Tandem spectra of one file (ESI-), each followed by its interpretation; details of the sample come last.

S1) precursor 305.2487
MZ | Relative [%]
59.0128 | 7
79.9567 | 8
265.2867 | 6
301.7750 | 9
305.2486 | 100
Tentative composition C20H33O2-. This scan alone may not settle the call. Observed at 534 s. Energy setting: 40.

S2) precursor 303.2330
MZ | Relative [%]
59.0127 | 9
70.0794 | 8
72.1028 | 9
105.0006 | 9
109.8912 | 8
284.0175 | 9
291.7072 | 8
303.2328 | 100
Composition C20H31O2-; not identified further. This scan alone may not settle the call. Observed at 534 s. Energy setting: 40.

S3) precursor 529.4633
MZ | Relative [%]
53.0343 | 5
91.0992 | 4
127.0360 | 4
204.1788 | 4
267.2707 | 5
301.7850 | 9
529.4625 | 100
Tentative composition C35H61O3-. This scan alone may not settle the call. Observed at 534 s. Energy setting: 40.

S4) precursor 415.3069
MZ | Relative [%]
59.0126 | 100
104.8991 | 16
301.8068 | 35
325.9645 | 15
Tentative composition C23H43O6-. This scan alone may not settle the call. Observed at 534 s. Energy setting: 40.

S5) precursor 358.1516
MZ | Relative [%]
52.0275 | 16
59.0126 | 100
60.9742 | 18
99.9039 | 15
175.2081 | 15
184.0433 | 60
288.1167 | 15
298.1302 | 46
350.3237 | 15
Tentative composition C16H24NO8-. Some main peaks are unassigned, so the spectrum may be mixed. Observed at 535 s. Energy setting: 40.

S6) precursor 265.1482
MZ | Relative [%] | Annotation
57.0864 | 3 | 
96.9590 | 86 | HO4S- loss of C12H24
265.1481 | 100 | precursor
Tentatively Dodecyl sulfate, CCCCCCCCCCCCOS(=O)(=O)O or a related isomer (C12H26O4S, [M-H]-). This scan alone may not settle the call. Observed at 535 s. Energy setting: 40.
Ranked candidates for C12H26O4S [M-H]-: Dodecyl sulfate, CCCCCCCCCCCCOS(=O)(=O)O: 66%; none of these: 34%

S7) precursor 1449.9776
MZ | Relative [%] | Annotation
152.9951 | 57 | C3H6O5P-
220.0619 | 3 | 
253.2171 | 47 | C16H29O2-
254.2222 | 7 | 
279.2332 | 72 | C18H31O2-
281.2487 | 36 | C18H33O2-
301.7807 | 13 | 
305.2481 | 18 | C20H33O2-
389.2125 | 4 | C26H29O3-
415.2251 | 11 | C21H36O6P-
431.7328 | 4 | 
433.2357 | 6 | C21H38O7P-
557.9882 | 4 | 
605.2349 | 4 | 
669.4497 | 7 | 
671.4664 | 7 | 
695.4686 | 13 | 
697.4813 | 14 | 
721.4790 | 10 | 
813.3278 | 4 | 
1449.9758 | 100 | precursor
Tentative composition C81H143O17P2-. Observed at 535 s. Energy setting: 40.

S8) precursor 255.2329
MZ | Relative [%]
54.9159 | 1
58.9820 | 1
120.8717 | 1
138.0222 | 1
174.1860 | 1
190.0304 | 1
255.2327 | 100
Tentative composition C16H31O2-. This scan alone may not settle the call. Observed at 536 s. Energy setting: 40.

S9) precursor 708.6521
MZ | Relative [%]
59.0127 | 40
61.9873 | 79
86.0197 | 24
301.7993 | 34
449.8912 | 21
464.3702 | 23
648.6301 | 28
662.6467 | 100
Composition C44H86NO5-; not identified further. Observed at 536 s. Energy setting: 40.

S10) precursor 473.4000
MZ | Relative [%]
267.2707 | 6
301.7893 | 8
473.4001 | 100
Tentative composition C31H53O3-. This scan alone may not settle the call. Observed at 537 s. Energy setting: 40.

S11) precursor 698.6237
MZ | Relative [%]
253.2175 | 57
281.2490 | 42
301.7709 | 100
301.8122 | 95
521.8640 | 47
Likely inorganic or metal-containing ion. Observed at 537 s. Energy setting: 40.

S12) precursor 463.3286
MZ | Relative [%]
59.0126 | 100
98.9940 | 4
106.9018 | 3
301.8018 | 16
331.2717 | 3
Tentative composition C24H47O8-. Observed at 538 s. Energy setting: 40.

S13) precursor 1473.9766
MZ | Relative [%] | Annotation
152.9948 | 47 | C3H6O5P-
253.2168 | 34 | C16H29O2-
254.2220 | 6 | 
279.2337 | 22 | 
280.2350 | 4 | 
281.2484 | 39 | C18H33O2-
282.2534 | 7 | 
301.7816 | 5 | 
305.2491 | 5 | C20H33O2-
374.0543 | 4 | 
415.2282 | 4 | C28H31O3-
417.2401 | 7 | C21H38O6P-
671.4648 | 13 | 
697.4601 | 4 | 
745.4890 | 8 | 
1449.6431 | 4 | 
1473.9750 | 100 | precursor
Tentative composition C83H143O17P2-. Observed at 538 s. Energy setting: 40.

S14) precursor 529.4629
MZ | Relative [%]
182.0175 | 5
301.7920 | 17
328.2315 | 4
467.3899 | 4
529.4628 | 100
Tentative composition C35H61O3-. This scan alone may not settle the call. Observed at 538 s. Energy setting: 40.

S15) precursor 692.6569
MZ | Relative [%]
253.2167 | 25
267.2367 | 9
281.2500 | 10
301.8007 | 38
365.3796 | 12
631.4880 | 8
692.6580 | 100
Tentative composition C44H86NO4-. This scan alone may not settle the call. Observed at 539 s. Energy setting: 40.

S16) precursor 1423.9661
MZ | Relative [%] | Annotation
134.9838 | 2 | 
152.9948 | 73 | C3H6O5P-
253.1865 | 2 | 
253.2172 | 85 | C16H29O2-
277.2174 | 7 | C18H29O2-
279.2330 | 41 | C18H31O2-
281.2487 | 53 | C18H33O2-
301.7878 | 2 | 
305.2481 | 13 | C20H33O2-
389.2097 | 17 | C19H34O6P-
407.2207 | 5 | C19H36O7P-
415.2256 | 9 | C21H36O6P-
417.2414 | 7 | C21H38O6P-
433.2334 | 3 | 
435.2489 | 2 | 
441.2418 | 2 | 
643.4323 | 5 | 
667.4382 | 3 | 
669.4506 | 12 | 
671.4665 | 24 | 
695.4676 | 25 | 
697.4822 | 14 | 
699.4963 | 2 | 
723.4972 | 5 | 
751.4998 | 2 | 
807.4589 | 3 | 
831.4531 | 2 | 
1423.9634 | 100 | precursor
Tentative composition C79H141O17P2-. Observed at 539 s. Energy setting: 40.

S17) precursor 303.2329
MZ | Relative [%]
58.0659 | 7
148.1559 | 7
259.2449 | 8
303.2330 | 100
Tentative composition C20H31O2-. This scan alone may not settle the call. Observed at 539 s. Energy setting: 40.

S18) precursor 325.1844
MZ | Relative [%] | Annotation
160.0973 | 2 | 
183.0117 | 37 | C8H7O3S- loss of C10H22
184.0198 | 3 | 
301.7869 | 4 | 
325.1844 | 100 | precursor
C18H29O3S-; most likely C18H30O3S as [M-H]-. No structure assigned. This scan alone may not settle the call. Observed at 540 s. Energy setting: 40.
Ranked candidates for C18H30O3S [M-H]-: 4-dodecan-3-ylbenzenesulfonic acid, CCCCCCCCCC(CC)c1ccc(S(=O)(=O)O)cc1: 16%; 4-dodecan-6-ylbenzenesulfonic acid, CCCCCCC(CCCCC)c1ccc(S(=O)(=O)O)cc1: 11%; 4-dodecan-2-ylbenzenesulfonic acid, CCCCCCCCCCC(C)c1ccc(S(=O)(=O)O)cc1: 6%; Dodecylbenzenesulfonic acid, CCCCCCCCCCCCc1ccc(S(=O)(=O)O)cc1: 5%; none of these: 62%

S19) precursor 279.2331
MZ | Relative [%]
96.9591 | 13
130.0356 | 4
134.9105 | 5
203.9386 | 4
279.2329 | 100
Tentative composition C18H31O2-. This scan alone may not settle the call. Observed at 540 s. Energy setting: 40.

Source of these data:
Species: Homo sapiens
MS platform: Thermo Q Exactive HF hybrid Orbitrap
Sample metadata: strain: A549; material: A549 cells; treatment: mock infection (DMEM only); time: 4 days
Project: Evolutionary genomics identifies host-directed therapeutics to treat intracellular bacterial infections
